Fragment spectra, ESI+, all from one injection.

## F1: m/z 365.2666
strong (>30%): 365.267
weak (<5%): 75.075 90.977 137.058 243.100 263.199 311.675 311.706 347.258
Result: Best ion formula, uncertain: C20H38NaO4+. Another ion of the same compound would help confirm this. RT = 9.5 min

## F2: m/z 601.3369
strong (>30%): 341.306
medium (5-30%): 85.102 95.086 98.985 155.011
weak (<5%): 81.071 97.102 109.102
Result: Probably LPI 18:0, C27H53O12P, as [M+H]+. RT = 9.7 min

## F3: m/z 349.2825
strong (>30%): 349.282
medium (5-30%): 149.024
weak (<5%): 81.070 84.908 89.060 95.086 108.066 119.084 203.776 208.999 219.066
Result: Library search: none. No formula scored well. Small ions: 108.066 C3H10NO3+, 95.086 C7H11+, 89.060 C4H9O2+, 81.070 C6H9+. RT = 9.9 min

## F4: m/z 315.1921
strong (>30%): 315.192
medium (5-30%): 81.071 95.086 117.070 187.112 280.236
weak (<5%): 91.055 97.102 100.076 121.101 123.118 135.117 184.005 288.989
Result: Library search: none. No formula scored well. Small ions: 121.101 C9H13+, 117.070 C9H9+, 95.086 C7H11+, 91.055 C7H7+, 81.071 C6H9+. RT = 9.9 min

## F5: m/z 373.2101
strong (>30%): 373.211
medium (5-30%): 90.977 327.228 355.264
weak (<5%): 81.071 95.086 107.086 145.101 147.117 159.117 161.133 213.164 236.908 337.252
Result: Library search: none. No formula scored well. Small ions: 159.117 C12H15+, 147.117 C11H15+, 107.086 C8H11+, 95.086 C7H11+, 81.071 C6H9+. RT = 10.2 min

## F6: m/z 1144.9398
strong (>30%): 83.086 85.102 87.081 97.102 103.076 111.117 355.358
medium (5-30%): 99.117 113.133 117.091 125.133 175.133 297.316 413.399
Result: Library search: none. No formula scored well. Small ions: 111.117 C8H15+, 103.076 C5H11O2+, 97.102 C7H13+, 85.102 C6H13+, 83.086 C6H11+. RT = 13.5 min

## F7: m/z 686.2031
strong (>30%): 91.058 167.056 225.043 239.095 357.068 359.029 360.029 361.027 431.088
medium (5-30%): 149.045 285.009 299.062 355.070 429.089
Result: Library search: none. No formula scored well. Small ions: 149.045 C5H9O5+. RT = 13.5 min

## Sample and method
Species: Mus musculus
Acquired on: Q Exactive
Preparation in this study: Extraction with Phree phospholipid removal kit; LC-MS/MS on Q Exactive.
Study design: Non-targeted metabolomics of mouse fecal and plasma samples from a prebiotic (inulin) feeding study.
Treatment: inulin prebiotic
Extract: Phree phospholipid removal kit
Material: plasma
Title: Plasma and Fecal Samples
Repository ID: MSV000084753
